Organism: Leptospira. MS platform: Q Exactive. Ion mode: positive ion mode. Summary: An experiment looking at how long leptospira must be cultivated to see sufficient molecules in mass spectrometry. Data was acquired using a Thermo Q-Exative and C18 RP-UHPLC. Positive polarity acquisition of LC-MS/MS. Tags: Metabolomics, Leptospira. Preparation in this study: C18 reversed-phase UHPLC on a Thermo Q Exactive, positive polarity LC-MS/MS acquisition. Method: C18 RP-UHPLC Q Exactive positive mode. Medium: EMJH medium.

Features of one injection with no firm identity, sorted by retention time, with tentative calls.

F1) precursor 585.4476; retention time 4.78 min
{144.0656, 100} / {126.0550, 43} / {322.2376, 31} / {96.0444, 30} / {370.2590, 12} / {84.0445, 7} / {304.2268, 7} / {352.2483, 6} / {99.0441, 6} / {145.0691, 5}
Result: Formula candidates: C32H61N2O7+ (score 0.53, explains 93%). Under C32H61N2O7+: fragment formulas: 370.2590 C20H36NO5+, 352.2483 C20H34NO4+, 322.2376 C19H32NO3+, 304.2268 C19H30NO2+, 144.0656 C6H10NO3+, 126.0550 C6H8NO2+, 99.0441 C5H7O2+, 96.0444 C5H6NO+, 84.0445 C4H6NO+.

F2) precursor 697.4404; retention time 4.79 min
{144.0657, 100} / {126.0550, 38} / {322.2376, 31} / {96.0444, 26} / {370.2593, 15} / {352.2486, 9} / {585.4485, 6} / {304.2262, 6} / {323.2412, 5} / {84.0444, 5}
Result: Low-mass fragments fit 144.0657 C6H10NO3+, 126.0550 C6H8NO2+, 96.0444 C5H6NO+, 84.0444 C4H6NO+. Formula candidates: C38H62N2NaO8+ (score 0.12, explains 91%).

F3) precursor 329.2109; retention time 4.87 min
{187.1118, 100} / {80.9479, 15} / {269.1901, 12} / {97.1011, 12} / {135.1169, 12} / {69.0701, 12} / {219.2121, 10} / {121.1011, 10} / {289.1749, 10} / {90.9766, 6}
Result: Likely formula C21H28O3 ([M+H]+, ion C21H29O3+). (p = 0.75).
Annotated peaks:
69.0701 = C5H9+
97.1011 = C7H13+
121.1011 = C9H13+
135.1169 = C10H15+
187.1118 = C13H15O+
269.1901 = C19H25O+

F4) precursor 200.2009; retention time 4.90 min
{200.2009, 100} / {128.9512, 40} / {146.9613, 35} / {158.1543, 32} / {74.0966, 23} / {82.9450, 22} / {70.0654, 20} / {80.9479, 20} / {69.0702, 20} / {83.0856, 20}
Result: Ion formula probably C12H26NO+.

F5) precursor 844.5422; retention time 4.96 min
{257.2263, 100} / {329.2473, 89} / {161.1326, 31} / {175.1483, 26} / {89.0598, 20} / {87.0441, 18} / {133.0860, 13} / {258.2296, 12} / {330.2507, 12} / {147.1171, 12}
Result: Low-mass fragments fit 161.1326 C12H17+, 147.1171 C11H15+, 133.0860 C6H13O3+, 89.0598 C4H9O2+, 87.0441 C4H7O2+.

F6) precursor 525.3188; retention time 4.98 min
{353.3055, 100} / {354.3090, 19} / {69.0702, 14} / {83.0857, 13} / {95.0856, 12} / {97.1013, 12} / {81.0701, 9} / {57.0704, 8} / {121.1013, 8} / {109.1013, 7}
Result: Tentatively the lipid LPG 19:1 (C25H49O9P, [M+H]+). (p = 0.58).
Annotated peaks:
57.0704 = C4H9+
69.0702 = C5H9+
81.0701 = C6H9+
83.0857 = C6H11+
95.0856 = C7H11+
97.1013 = C7H13+
109.1013 = C8H13+
121.1013 = C9H13+
353.3055 = C22H41O3+

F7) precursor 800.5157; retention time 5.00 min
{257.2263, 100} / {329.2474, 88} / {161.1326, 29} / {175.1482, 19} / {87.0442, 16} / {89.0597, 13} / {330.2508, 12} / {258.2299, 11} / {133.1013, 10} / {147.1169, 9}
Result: Low-mass fragments fit 161.1326 C12H17+, 147.1169 C11H15+, 133.1013 C10H13+, 89.0597 C4H9O2+, 87.0442 C4H7O2+.

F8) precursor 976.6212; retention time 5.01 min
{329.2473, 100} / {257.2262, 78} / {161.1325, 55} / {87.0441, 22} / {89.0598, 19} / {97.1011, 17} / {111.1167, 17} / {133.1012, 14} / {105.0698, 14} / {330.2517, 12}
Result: Low-mass fragments fit 161.1325 C12H17+, 133.1012 C10H13+, 111.1167 C8H15+, 105.0698 C8H9+, 97.1011 C7H13+, 89.0598 C4H9O2+, 87.0441 C4H7O2+.

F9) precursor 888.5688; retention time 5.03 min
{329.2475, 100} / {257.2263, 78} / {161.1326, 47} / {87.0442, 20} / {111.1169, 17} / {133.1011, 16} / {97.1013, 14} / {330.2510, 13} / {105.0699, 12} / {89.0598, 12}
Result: Low-mass fragments fit 161.1326 C12H17+, 133.1011 C10H13+, 111.1169 C8H15+, 105.0699 C8H9+, 97.1013 C7H13+, 89.0598 C4H9O2+, 87.0442 C4H7O2+.

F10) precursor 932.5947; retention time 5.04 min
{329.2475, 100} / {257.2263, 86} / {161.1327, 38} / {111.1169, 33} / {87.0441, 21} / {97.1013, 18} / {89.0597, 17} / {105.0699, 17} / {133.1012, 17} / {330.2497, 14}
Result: Low-mass fragments fit 161.1327 C12H17+, 133.1012 C10H13+, 111.1169 C8H15+, 105.0699 C8H9+, 97.1013 C7H13+, 89.0597 C4H9O2+, 87.0441 C4H7O2+.

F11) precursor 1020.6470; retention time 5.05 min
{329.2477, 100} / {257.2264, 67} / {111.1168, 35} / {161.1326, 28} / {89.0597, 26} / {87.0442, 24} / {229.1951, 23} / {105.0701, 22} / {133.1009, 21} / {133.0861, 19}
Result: Low-mass fragments fit 161.1326 C12H17+, 133.1009 C10H13+, 133.0861 C6H13O3+, 111.1168 C8H15+, 105.0701 C8H9+, 89.0597 C4H9O2+, 87.0442 C4H7O2+.

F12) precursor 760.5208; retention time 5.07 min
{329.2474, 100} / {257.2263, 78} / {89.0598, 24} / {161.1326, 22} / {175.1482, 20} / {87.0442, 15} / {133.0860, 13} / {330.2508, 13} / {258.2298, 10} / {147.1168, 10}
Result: Low-mass fragments fit 161.1326 C12H17+, 147.1168 C11H15+, 133.0860 C6H13O3+, 89.0598 C4H9O2+, 87.0442 C4H7O2+.

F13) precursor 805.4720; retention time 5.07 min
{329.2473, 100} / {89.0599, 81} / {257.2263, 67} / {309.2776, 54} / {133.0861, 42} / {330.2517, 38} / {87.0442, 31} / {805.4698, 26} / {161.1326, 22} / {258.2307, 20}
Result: Low-mass fragments fit 161.1326 C12H17+, 133.0861 C6H13O3+, 89.0599 C4H9O2+, 87.0442 C4H7O2+.

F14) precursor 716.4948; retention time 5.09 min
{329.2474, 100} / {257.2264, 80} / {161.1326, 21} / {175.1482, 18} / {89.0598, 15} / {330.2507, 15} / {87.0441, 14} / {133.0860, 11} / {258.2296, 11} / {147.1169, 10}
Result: Likely formula C38H66O11 ([M+NH4]+, ion C38H70NO11+). (p = 0.75).
Annotated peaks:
87.0441 = C4H7O2+
147.1169 = C11H15+
161.1326 = C12H17+
175.1482 = C13H19+
257.2264 = C19H29+
329.2474 = C22H33O2+
Possible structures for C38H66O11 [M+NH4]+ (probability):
CC(C)C1=CC2=CCC3C(C)(C(=O)OCCOCCOCCOCCOCCOCCOCCOCCOCCO)CCCC3(C)C2CC1 (in silico), p=0.17
none of these, p=0.83

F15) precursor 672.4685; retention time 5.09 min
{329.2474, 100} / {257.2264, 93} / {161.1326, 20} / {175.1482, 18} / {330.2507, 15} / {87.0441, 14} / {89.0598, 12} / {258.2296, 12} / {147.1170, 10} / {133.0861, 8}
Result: Likely formula C36H62O10 ([M+NH4]+, ion C36H66NO10+). (p = 0.89).
Annotated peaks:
87.0441 = C4H7O2+
147.1170 = C11H15+
161.1326 = C12H17+
175.1482 = C13H19+
257.2264 = C19H29+
329.2474 = C22H33O2+

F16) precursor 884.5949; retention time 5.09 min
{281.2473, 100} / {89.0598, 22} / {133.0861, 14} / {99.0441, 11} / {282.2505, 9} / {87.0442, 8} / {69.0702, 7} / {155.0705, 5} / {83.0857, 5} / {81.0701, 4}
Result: Low-mass fragments fit 155.0705 C8H11O3+, 133.0861 C6H13O3+, 99.0441 C5H7O2+, 89.0598 C4H9O2+, 87.0442 C4H7O2+, 83.0857 C6H11+, 69.0702 C5H9+.

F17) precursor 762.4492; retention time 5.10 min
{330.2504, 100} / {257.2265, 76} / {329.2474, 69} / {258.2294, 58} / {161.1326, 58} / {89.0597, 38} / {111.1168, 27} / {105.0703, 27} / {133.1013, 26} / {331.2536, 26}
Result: Low-mass fragments fit 161.1326 C12H17+, 133.1013 C10H13+, 111.1168 C8H15+, 105.0703 C8H9+, 89.0597 C4H9O2+.

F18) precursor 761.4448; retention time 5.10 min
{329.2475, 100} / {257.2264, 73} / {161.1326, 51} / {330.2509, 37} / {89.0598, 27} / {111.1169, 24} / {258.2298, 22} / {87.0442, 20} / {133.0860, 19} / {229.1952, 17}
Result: Low-mass fragments fit 161.1326 C12H17+, 133.0860 C6H13O3+, 111.1169 C8H15+, 89.0598 C4H9O2+, 87.0442 C4H7O2+.

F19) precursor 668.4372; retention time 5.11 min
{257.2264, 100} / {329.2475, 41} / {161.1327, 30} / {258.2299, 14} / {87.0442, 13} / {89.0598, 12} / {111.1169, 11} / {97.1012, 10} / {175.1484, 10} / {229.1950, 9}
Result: Likely formula C36H58O10 ([M+NH4]+, ion C36H62NO10+). (p = 0.78).
Annotated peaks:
87.0442 = C4H7O2+
97.1012 = C7H13+
111.1169 = C8H15+
161.1327 = C12H17+
175.1484 = C13H19+
229.1950 = C17H25+
257.2264 = C19H29+
329.2475 = C22H33O2+

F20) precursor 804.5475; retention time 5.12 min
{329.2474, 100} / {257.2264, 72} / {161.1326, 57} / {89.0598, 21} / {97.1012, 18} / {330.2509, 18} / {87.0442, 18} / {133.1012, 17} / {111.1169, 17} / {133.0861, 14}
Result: Low-mass fragments fit 161.1326 C12H17+, 133.1012 C10H13+, 133.0861 C6H13O3+, 111.1169 C8H15+, 97.1012 C7H13+, 89.0598 C4H9O2+, 87.0442 C4H7O2+.

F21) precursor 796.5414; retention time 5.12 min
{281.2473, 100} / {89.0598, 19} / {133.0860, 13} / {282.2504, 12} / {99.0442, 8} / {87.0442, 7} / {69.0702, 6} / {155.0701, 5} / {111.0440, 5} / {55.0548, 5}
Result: Low-mass fragments fit 133.0860 C6H13O3+, 99.0442 C5H7O2+, 89.0598 C4H9O2+, 87.0442 C4H7O2+, 69.0702 C5H9+.

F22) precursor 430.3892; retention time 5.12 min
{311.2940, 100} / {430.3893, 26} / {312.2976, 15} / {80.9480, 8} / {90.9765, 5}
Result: [M]+ of C25H52NO4; a weak lead is bis(2-hydroxyethyl)-methyl-(2-octadecanoyloxyethyl)azanium, CCCCCCCCCCCCCCCCCC(=O)OCC[N+](C)(CCO)CCO or something close to it. (p = 0.60).
Annotated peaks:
311.2940 = C20H39O2+
430.3893 = C25H52NO4+ (precursor)
Possible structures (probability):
bis(2-hydroxyethyl)-methyl-(2-octadecanoyloxyethyl)azanium, CCCCCCCCCCCCCCCCCC(=O)OCC[N+](C)(CCO)CCO as [M]+, p=0.60
2-(2-prop-2-enoxyethoxy)ethyl octadecanoate, C=CCOCCOCCOC(=O)CCCCCCCCCCCCCCCCC as [M+NH4]+, p=0.04
2-[2-[2-(methylamino)ethoxy]ethoxy]ethyl octadecanoate, CCCCCCCCCCCCCCCCCC(=O)OCCOCCOCCNC as [M+H]+, p=0.03
none of these, p=0.33

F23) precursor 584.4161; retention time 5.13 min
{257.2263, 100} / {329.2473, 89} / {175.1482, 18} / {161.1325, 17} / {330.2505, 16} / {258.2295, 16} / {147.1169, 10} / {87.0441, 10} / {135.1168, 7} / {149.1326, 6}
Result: Likely formula C32H54O8 ([M+NH4]+, ion C32H58NO8+). (p = 0.77).
Annotated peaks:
87.0441 = C4H7O2+
135.1168 = C10H15+
147.1169 = C11H15+
149.1326 = C11H17+
161.1325 = C12H17+
175.1482 = C13H19+
257.2263 = C19H29+

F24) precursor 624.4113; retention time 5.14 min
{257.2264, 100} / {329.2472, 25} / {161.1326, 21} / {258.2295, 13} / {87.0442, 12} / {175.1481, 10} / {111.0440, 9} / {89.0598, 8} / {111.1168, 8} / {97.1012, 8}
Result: Formula candidates: C34H58NO9+ (score 0.81, explains 91%). The first would be C34H54O9 as [M+NH4]+. Under C34H58NO9+: fragments: 329.2472 C22H33O2+, 257.2264 C19H29+, 175.1481 C13H19+, 161.1326 C12H17+, 111.1168 C8H15+, 111.0440 C6H7O2+, 97.1012 C7H13+, 87.0442 C4H7O2+.

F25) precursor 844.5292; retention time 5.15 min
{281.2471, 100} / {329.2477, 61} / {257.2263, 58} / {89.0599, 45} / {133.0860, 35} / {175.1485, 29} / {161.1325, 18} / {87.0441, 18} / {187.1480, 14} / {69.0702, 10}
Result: Low-mass fragments fit 161.1325 C12H17+, 133.0860 C6H13O3+, 89.0599 C4H9O2+, 87.0441 C4H7O2+, 69.0702 C5H9+.

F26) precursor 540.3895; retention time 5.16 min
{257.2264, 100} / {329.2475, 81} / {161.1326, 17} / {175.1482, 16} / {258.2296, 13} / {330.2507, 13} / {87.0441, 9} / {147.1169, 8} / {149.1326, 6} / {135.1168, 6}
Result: Tentatively CC(C)C1=CC2=CCC3C(C)(C(=O)OCCOCCOCCOCCOCCO)CCCC3(C)C2CC1 (C30H50O7, [M+NH4]+). (p = 0.69).
Annotated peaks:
87.0441 = C4H7O2+
135.1168 = C10H15+
147.1169 = C11H15+
149.1326 = C11H17+
161.1326 = C12H17+
175.1482 = C13H19+
257.2264 = C19H29+
Possible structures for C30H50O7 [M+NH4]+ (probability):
CC(C)C1=CC2=CCC3C(C)(C(=O)OCCOCCOCCOCCOCCO)CCCC3(C)C2CC1, p=0.69
none of these, p=0.31

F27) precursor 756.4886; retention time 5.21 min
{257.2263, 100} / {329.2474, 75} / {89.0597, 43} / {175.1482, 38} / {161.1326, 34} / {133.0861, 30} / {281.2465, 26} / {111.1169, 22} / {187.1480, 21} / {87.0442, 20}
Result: Low-mass fragments fit 161.1326 C12H17+, 133.0861 C6H13O3+, 111.1169 C8H15+, 89.0597 C4H9O2+, 87.0442 C4H7O2+.

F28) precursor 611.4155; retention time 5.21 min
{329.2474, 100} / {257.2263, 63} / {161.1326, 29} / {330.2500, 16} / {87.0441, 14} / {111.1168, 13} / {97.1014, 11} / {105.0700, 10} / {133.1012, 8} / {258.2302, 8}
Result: Likely formula C34H58O9 ([M+H]+, ion C34H59O9+). (p = 0.71).
Annotated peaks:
87.0441 = C4H7O2+
97.1014 = C7H13+
105.0700 = C8H9+
111.1168 = C8H15+
133.1012 = C10H13+
161.1326 = C12H17+
257.2263 = C19H29+
329.2474 = C22H33O2+

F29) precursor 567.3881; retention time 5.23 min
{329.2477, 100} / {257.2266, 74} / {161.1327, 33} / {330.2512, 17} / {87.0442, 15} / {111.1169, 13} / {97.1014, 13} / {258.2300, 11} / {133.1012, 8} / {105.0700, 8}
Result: Low-mass fragments fit 161.1327 C12H17+, 133.1012 C10H13+, 111.1169 C8H15+, 105.0700 C8H9+, 97.1014 C7H13+, 87.0442 C4H7O2+.

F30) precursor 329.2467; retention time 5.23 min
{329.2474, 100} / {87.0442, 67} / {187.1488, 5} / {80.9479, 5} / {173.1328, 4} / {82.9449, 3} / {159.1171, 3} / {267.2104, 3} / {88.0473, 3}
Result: Low-mass fragments fit 173.1328 C13H17+, 87.0442 C4H7O2+. Formula candidates: C22H33O2+ (score 0.47, explains 69%).

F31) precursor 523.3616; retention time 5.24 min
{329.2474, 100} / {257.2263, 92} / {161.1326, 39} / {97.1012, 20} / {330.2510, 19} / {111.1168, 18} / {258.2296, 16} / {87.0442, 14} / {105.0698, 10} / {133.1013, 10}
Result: Ion formula probably C30H51O7+. This ion alone may not settle the call. (p = 0.69).
Annotated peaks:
87.0442 = C4H7O2+
97.1012 = C7H13+
105.0698 = C8H9+
111.1168 = C8H15+
133.1013 = C10H13+
161.1326 = C12H17+
257.2263 = C19H29+
329.2474 = C22H33O2+

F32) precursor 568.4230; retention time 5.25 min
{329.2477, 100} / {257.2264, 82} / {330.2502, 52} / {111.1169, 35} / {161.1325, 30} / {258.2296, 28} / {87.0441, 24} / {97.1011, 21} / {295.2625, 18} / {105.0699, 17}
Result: Low-mass fragments fit 161.1325 C12H17+, 111.1169 C8H15+, 105.0699 C8H9+, 97.1011 C7H13+, 87.0441 C4H7O2+.

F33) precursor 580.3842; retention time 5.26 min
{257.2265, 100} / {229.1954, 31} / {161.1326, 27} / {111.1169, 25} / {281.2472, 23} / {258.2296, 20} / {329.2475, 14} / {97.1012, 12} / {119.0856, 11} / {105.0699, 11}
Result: Low-mass fragments fit 161.1326 C12H17+, 119.0856 C9H11+, 111.1169 C8H15+, 105.0699 C8H9+, 97.1012 C7H13+.

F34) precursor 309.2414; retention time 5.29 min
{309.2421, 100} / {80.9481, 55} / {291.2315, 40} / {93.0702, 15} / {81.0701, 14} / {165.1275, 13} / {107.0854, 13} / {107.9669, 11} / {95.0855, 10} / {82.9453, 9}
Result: Ion formula probably C19H33O3+. (p = 0.82).
Annotated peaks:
81.0701 = C6H9+
93.0702 = C7H9+
95.0855 = C7H11+
107.0854 = C8H11+
165.1275 = C11H17O+
291.2315 = C19H31O2+
309.2421 = C19H33O3+ (precursor)
